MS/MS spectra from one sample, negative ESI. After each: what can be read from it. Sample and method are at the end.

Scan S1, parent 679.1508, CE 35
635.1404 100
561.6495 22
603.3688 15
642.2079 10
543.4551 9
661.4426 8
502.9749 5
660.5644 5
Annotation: Tentative composition C30H31O18-. This scan alone may not settle the call. Some main peaks are unassigned, so the spectrum may be mixed. Eluted at 48.8 min.

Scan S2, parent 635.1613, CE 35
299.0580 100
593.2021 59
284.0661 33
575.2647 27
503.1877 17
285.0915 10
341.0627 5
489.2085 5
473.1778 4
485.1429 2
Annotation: Tentative composition C29H31O16-. This scan alone may not settle the call. Some main peaks are unassigned, so the spectrum may be mixed. Eluted at 48.8 min.

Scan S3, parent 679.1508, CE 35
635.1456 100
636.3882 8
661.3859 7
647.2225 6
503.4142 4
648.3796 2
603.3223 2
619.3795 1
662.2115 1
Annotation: Tentative composition C30H31O18-. This scan alone may not settle the call. Some main peaks are unassigned, so the spectrum may be mixed. Eluted at 48.8 min.

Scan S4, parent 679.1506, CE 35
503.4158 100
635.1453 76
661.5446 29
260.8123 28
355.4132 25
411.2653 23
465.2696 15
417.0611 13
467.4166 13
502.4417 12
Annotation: Tentative composition C30H31O18-. This scan alone may not settle the call. Some main peaks are unassigned, so the spectrum may be mixed. Eluted at 48.9 min.

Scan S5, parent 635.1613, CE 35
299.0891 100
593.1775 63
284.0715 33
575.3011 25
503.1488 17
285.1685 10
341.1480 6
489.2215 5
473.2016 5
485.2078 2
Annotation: Tentative composition C29H31O16-. This scan alone may not settle the call. Eluted at 48.9 min.

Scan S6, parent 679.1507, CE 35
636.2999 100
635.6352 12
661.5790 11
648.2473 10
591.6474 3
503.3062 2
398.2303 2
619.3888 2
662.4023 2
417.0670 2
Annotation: Tentative composition C30H31O18-. This scan alone may not settle the call. Some main peaks are unassigned, so the spectrum may be mixed. Eluted at 48.9 min.

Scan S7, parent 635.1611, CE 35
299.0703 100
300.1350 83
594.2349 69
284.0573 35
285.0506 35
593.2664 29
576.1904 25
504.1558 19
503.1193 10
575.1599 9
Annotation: Tentative composition C29H31O16-. This scan alone may not settle the call. Some main peaks are unassigned, so the spectrum may be mixed. Eluted at 49.0 min.

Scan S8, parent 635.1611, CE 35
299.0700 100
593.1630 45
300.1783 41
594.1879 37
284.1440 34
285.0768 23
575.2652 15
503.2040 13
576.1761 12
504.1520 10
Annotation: Tentative composition C29H31O16-. This scan alone may not settle the call. Eluted at 49.0 min.

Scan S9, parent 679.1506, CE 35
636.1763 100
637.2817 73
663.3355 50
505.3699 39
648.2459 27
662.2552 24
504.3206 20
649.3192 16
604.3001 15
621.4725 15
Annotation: Tentative composition C30H31O18-. Some main peaks are unassigned, so the spectrum may be mixed. Eluted at 49.0 min.

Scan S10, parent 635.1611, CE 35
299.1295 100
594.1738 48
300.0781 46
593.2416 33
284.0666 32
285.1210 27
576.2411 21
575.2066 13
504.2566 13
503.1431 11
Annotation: Tentative composition C29H31O16-. Eluted at 49.0 min.

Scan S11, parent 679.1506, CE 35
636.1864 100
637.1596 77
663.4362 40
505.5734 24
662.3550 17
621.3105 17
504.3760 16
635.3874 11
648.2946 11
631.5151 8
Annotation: Ion formula C30H31O18-; adduct and structure open. This scan alone may not settle the call. Some main peaks are unassigned, so the spectrum may be mixed. Eluted at 49.0 min.

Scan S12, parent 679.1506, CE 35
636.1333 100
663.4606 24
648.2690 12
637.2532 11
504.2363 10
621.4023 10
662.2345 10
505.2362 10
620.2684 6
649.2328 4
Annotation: Ion formula C30H31O18-; adduct and structure open. This scan alone may not settle the call. Eluted at 49.0 min.
Fragment ions: 636.1333 = C28H28O17-•

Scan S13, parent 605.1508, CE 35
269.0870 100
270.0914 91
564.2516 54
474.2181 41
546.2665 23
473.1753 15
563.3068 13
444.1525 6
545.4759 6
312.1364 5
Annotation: Ion formula C28H29O15-; adduct and structure open. This scan alone may not settle the call. Eluted at 49.1 min.

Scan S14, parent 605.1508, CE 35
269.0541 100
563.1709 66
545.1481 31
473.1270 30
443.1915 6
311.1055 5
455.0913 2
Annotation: Tentative composition C28H29O15-. This scan alone may not settle the call. Some main peaks are unassigned, so the spectrum may be mixed. Eluted at 49.1 min.

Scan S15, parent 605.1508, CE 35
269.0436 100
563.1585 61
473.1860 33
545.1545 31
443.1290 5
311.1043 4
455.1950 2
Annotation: Tentative composition C28H29O15-. This scan alone may not settle the call. Eluted at 49.2 min.

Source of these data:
Listed for the study as a whole: Petroselinum crispum, blank sample
Mass spectrometer: LTQ-FT (Thermo Fisher Scientific)
Sample metadata: treatment: greenhouse grown, 15N labeled; cultivar: Paramount; organism: Petroselinum crispum; tissue: shoot
Project: LC-MS analysis of parsley
